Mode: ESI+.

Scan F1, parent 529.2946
126.0172(44) C5H4NO3+, 197.1325(17) C15H17+,
199.1453(29) C10H19N2O2+, 208.0612(53),
209.1281(43) C11H17N2O2+, 223.1437(19) C12H19N2O2+,
227.1460(50) C13H23OS+, 315.2105(34),
333.2187(100), 334.2184(17),
350.2437(42), 351.2308(87),
368.2529(32), 458.2270(42),
475.2639(19) C26H39N2O4S+ (loss of 3 H2O), 476.2432(35) C26H38NO5S+ (loss of 2 H2O + NH3),
493.2704(20) C26H41N2O5S+ (loss of 2 H2O), 494.2683(18)
Interpretation: Tentative composition C26H45N2O7S+. Likely class: Steroids and steroid derivatives. (p = 0.54). It comes off at 3.2 min.

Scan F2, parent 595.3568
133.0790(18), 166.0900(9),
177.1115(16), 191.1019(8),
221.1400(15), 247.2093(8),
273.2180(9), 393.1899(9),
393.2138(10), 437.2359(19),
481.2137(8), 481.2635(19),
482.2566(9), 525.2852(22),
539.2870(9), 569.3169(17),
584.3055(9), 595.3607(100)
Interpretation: Tentative composition C34H52NaO7+. Another ion of the same compound would help confirm this. It comes off at 6.0 min.

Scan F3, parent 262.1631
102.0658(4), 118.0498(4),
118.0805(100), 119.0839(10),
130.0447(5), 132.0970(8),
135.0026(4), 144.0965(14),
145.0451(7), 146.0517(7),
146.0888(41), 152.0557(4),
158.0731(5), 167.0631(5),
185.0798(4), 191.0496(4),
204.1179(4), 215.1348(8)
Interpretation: Ion formula C12H24NO5+; adduct and structure open. A better scan would help confirm this. Much of the strong signal is not assigned to this ion. It comes off at 0.3 min.

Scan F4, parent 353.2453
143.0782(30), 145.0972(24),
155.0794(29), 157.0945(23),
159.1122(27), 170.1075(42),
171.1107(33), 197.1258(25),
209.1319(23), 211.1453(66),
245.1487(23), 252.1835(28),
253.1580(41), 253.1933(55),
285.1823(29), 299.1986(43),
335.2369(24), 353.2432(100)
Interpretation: Ion formula C24H33O2+; adduct and structure open. A better scan would help confirm this. Much of the strong signal is not assigned to this ion. It comes off at 4.5 min.

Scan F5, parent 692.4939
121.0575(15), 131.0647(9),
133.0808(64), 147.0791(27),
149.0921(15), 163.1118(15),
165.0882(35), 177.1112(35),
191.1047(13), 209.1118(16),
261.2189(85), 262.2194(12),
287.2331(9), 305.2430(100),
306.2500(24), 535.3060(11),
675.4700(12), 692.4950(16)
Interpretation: Tentative composition C36H70NO11+. A better scan would help confirm this. Much of the strong signal is not assigned to this ion. It comes off at 6.7 min.

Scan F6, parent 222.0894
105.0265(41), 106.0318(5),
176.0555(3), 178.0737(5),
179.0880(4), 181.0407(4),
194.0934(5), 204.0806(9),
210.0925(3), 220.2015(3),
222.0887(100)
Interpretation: Losses from the precursor: H2O to 204.0806, CO to 194.0934. It comes off at 6.9 min.

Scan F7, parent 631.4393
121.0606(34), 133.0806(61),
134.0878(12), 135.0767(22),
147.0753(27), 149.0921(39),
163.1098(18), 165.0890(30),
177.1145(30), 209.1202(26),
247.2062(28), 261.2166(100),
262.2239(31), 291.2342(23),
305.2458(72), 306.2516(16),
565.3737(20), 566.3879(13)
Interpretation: Ion formula C34H63O10+; adduct and structure open. Another ion of the same compound would help confirm this. Much of the strong signal is not assigned to this ion. It comes off at 6.8 min.

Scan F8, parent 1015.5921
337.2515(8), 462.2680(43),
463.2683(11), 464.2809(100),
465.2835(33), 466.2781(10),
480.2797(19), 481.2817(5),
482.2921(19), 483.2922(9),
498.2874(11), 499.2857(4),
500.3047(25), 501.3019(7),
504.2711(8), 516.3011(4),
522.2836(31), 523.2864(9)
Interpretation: C54H88NaO16+; most likely C27H44O8 as [2M+Na]+. No structure assigned. Another ion of the same compound would help confirm this. (p = 0.71). It comes off at 4.8 min.

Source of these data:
Source given for the study: animalia
Acquired on: maXis
Preparation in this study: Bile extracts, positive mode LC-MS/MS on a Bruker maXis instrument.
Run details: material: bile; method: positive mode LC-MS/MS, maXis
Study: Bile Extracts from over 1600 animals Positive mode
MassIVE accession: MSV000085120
